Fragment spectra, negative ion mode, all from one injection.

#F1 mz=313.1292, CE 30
Strong (above 15% of base peak):
59.014 [C2H3O2-]	91.022	87.045 [C4H7O2-]	181.010	51.935
ID: Best ion formula, uncertain: C15H21O7-. This scan alone may not settle the call. Estimated probability 0.83. The spectrum may be mixed. It comes off at 348 s.

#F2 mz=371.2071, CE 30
Strong (above 15% of base peak):
59.014 [C2H3O2-]	87.009 [C3H3O3-]	345.695	124.132	320.038	60.036
ID: Best ion formula, uncertain: C19H31O7-. Estimated probability 0.77. The spectrum may be mixed. It comes off at 349 s.

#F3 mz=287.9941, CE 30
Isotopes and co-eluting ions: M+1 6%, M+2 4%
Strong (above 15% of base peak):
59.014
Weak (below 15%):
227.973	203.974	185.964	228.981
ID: Neutral losses: C2H4O2 to 227.973. Ranked ion formulas (unconfirmed): C8H8N3O5P2- (86% of fragment height). It comes off at 349 s.

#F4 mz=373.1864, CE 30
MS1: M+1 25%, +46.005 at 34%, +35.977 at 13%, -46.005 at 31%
Strong (above 15% of base peak):
59.014 [C2H3O2-]	244.152	129.023	365.429
Weak (below 15%):
103.122
ID: Best ion formula, uncertain: C18H29O8-. Estimated probability 0.61. It comes off at 349 s.

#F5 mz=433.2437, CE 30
Strong (above 15% of base peak):
59.014 [C2H3O2-]	61.988	295.265	97.066 [C6H9O-]	403.046
ID: Best ion formula, uncertain: C21H37O9-. This scan alone may not settle the call. Estimated probability 0.89. The spectrum may be mixed. It comes off at 348 s.

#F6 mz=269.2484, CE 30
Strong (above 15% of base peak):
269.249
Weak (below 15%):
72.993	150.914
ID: The ion is C17H33O2-. This scan alone may not settle the call. The spectrum may be mixed. It comes off at 349 s.

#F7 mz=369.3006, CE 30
Strong (above 15% of base peak):
99.009 [C4H3O3-]	369.305 [C22H41O4- (precursor)]	59.014 [C2H3O2-]
Weak (below 15%):
116.002
ID: C22H41O4-; most likely C22H42O4 as [M-H]-. No structure assigned. Estimated probability 0.87. The spectrum may be mixed. It comes off at 349 s.
Chance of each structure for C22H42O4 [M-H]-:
  4-octadecoxy-4-oxobutanoic acid, CCCCCCCCCCCCCCCCCCOC(=O)CCC(=O)O 29%
  4-(16-methylheptadecoxy)-4-oxobutanoic acid, CC(C)CCCCCCCCCCCCCCCOC(=O)CCC(=O)O 17%
  4-octadecan-9-yloxy-4-oxobutanoic acid, CCCCCCCCCC(CCCCCCCC)OC(=O)CCC(=O)O 7%
  other 47%

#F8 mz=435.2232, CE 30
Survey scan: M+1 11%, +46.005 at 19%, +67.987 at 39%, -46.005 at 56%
Strong (above 15% of base peak):
59.014 [C2H3O2-]	57.034 [C3H5O-]	63.992	205.197
ID: Best ion formula, uncertain: C20H35O10-. This scan alone may not settle the call. Estimated probability 0.88. It comes off at 349 s.

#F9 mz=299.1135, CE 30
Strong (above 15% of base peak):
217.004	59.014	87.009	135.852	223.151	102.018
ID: Best ion formula, uncertain: C14H19O7-. This scan alone may not settle the call. The spectrum may be mixed. It comes off at 348 s.

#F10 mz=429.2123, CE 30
Strong (above 15% of base peak):
59.014 [C2H3O2-]	321.850	337.760	60.956	59.025
ID: Best ion formula, uncertain: C21H33O9-. This scan alone may not settle the call. Estimated probability 0.79. The spectrum may be mixed. It comes off at 348 s.

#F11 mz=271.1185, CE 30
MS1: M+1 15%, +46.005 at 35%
Strong (above 15% of base peak):
271.120 [C13H19O6- (precursor)]	87.008 [C3H3O3-]	143.072 [C7H11O3-]	59.014 [C2H3O2-]	115.041	146.120
ID: Best ion formula, uncertain: C13H19O6-. Estimated probability 0.83. It comes off at 349 s.

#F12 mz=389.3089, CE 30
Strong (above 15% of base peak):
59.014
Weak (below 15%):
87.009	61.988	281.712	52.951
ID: Ranked ion formulas (unconfirmed): C22H45O3S- (63% of fragment height). The spectrum may be mixed. It comes off at 347 s.

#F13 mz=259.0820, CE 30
Strong (above 15% of base peak):
87.009 [C3H3O3-]	59.014 [C2H3O2-]	259.085 [C11H15O7- (precursor)]	57.035 [C3H5O-]	119.069
Weak (below 15%):
50.933
ID: C11H15O7-; most likely C11H16O7 as [M-H]-. No structure assigned. Estimated probability 0.72. The spectrum may be mixed. It comes off at 349 s.
Chance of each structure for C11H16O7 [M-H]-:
  CC(=O)OC1C(C)OC(O)(C(C)=O)C1(O)C(C)=O 18%
  COC(=O)CC1CCC2OC(=O)C(O)C(O)C2O1 17%
  CC(=O)C1(O)OC(C)C(O)(C(C)=O)C1(O)C(C)=O 12%
  other 53%

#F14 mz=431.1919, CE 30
Strong (above 15% of base peak):
59.014 [C2H3O2-]	87.009 [C3H3O3-]	216.246	191.957
ID: Best ion formula, uncertain: C20H31O10-. Estimated probability 0.69. The spectrum may be mixed. It comes off at 348 s.

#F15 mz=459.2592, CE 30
Strong (above 15% of base peak):
59.014 [C2H3O2-]	377.267	295.265 [C19H35O2-]	283.263 [C18H35O2-]	141.017	256.734	97.067 [C6H9O-]
ID: Best ion formula, uncertain: C23H39O9-. Another ion of the same compound would help confirm this. Estimated probability 0.77. The spectrum may be mixed. It comes off at 349 s.

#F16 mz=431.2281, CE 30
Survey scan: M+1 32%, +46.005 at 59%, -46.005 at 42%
Strong (above 15% of base peak):
59.014 [C2H3O2-]	87.009 [C3H3O3-]	113.061 [C6H9O2-]	98.082	400.066
ID: Best ion formula, uncertain: C21H35O9-. Estimated probability 0.54. It comes off at 349 s.

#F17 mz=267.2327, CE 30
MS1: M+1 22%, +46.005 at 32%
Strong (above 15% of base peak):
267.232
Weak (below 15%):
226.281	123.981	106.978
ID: The ion is C17H31O2-. This scan alone may not settle the call. It comes off at 349 s.

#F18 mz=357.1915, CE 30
Strong (above 15% of base peak):
59.014 [C2H3O2-]	87.009 [C3H3O3-]	121.080	334.154	113.061 [C6H9O2-]	353.379	98.001 [C4H2O3-•]
ID: The ion is C18H29O7-. This scan alone may not settle the call. Estimated probability 0.93. The spectrum may be mixed. It comes off at 349 s.

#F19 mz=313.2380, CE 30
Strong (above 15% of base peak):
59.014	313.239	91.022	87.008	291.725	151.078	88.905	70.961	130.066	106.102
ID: The ion is C18H33O4-. This scan alone may not settle the call. The spectrum may be mixed. It comes off at 350 s.

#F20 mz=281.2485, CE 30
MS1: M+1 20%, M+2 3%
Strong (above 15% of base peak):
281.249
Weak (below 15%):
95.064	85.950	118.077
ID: Best ion formula, uncertain: C18H33O2-. This scan alone may not settle the call. It comes off at 350 s.

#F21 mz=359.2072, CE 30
Strong (above 15% of base peak):
59.014 [C2H3O2-]
Weak (below 15%):
87.009 [C3H3O3-]	71.933	129.139	66.016
ID: Best ion formula, uncertain: C18H31O7-. Estimated probability 0.90. The spectrum may be mixed. It comes off at 350 s.

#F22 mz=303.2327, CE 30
Strong (above 15% of base peak):
59.014 [C2H3O2-]	87.009	303.233 [C20H31O2- (precursor)]
ID: C20H31O2-; most likely C20H32O2 as [M-H]-. No structure assigned. This scan alone may not settle the call. Estimated probability 0.80. The spectrum may be mixed. It comes off at 348 s.

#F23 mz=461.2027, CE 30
Strong (above 15% of base peak):
59.014 [C2H3O2-]	97.066 [C6H9O-]	73.030 [C3H5O2-]	61.988	77.013	113.061 [C6H9O2-]	386.208
ID: The ion is C21H33O11-. This scan alone may not settle the call. Estimated probability 0.97. The spectrum may be mixed. It comes off at 348 s.

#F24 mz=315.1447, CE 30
Strong (above 15% of base peak):
59.014 [C2H3O2-]	87.009 [C3H3O3-]	255.231
Weak (below 15%):
56.893	232.176	169.206	188.219	222.892
ID: Best ion formula, uncertain: C15H23O7-. This scan alone may not settle the call. Estimated probability 0.90. The spectrum may be mixed. It comes off at 349 s.

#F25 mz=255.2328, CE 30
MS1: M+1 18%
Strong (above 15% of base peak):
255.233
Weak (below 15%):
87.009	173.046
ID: Best ion formula, uncertain: C16H31O2-. This scan alone may not settle the call. It comes off at 349 s.

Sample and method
Source: Caenorhabditis elegans
MS platform: Thermo Orbitrap ID-X Tribrid
Genotype: osm-8(dr170) mutant
Material: whole worms (day 1 adults)
Method: negative mode lipidomics, C18
Time: day 1 adult
Medium: NGM plates with OP50, 51 mM NaCl
Sample: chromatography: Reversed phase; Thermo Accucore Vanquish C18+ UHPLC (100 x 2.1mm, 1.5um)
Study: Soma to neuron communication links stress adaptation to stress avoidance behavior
